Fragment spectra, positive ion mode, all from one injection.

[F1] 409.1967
146.9820|17.7 [C2H5NaO4P+]; 185.1150|100.0 [C8H18NaO3+]; 186.1180|10.5; 191.0081|12.9 [C4H9NaO5P+]; 247.0706|17.9 [C8H17NaO5P+ loss of C8H18O3]; 265.0813|79.2 [C8H19NaO6P+ loss of C8H16O2]; 266.0860|6.2; 321.1445|9.9
409.1965|77.8 [C16H35NaO8P+ precursor]
Best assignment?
Tentatively bis[2-(2-butoxyethoxy)ethyl] hydrogen phosphate, CCCCOCCOCCOP(=O)(O)OCCOCCOCCCC (C16H35O8P, [M+Na]+). Estimated probability 0.69. RT 4.5 min.
Structure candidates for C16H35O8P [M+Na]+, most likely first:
bis[2-(2-butoxyethoxy)ethyl] hydrogen phosphate, CCCCOCCOCCOP(=O)(O)OCCOCCOCCCC (0.69)
none of these (0.31)

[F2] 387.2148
89.0599|100.0 [C4H9O2+]; 90.0632|5.2; 98.9841|21.2 [H4O4P+]; 101.0957|19.7 [C6H13O+ (*CCOCCCC)]; 124.9998|16.4 [C2H6O4P+]; 145.1221|37.6 [C8H17O2+ (*CCOCCOCCCC)]; 187.0367|17.1 [C4H12O6P+]; 243.0993|18.9 [C8H20O6P+ (*OP(=O)(O)OCCOCCOCCCC)]
Which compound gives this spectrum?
[M+H]+ of C16H35O8P, probably bis[2-(2-butoxyethoxy)ethyl] hydrogen phosphate, CCCCOCCOCCOP(=O)(O)OCCOCCOCCCC. Estimated probability 0.70. RT 4.5 min.
Structure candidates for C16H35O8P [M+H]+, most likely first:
bis[2-(2-butoxyethoxy)ethyl] hydrogen phosphate, CCCCOCCOCCOP(=O)(O)OCCOCCOCCCC (0.70)
none of these (0.30)

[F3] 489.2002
171.0051|3.6; 265.0812|3.9 [C12H13N2O5+]; 489.2010|100.0 [C26H30N2NaO6+ precursor]
Best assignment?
Tentative composition C26H30N2NaO6+. A better scan would help confirm this. Estimated probability 0.79. RT 4.8 min.

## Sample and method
Source given for the study: Marine Sediment
Instrument: impact
Study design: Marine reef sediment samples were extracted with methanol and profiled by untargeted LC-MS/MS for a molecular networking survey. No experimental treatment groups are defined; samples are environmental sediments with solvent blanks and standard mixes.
Extract: 50% methanol
Method: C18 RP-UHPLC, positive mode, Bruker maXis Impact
Material: marine reef sediment
Project: SEED Sediment Samples Dec 2018
MassIVE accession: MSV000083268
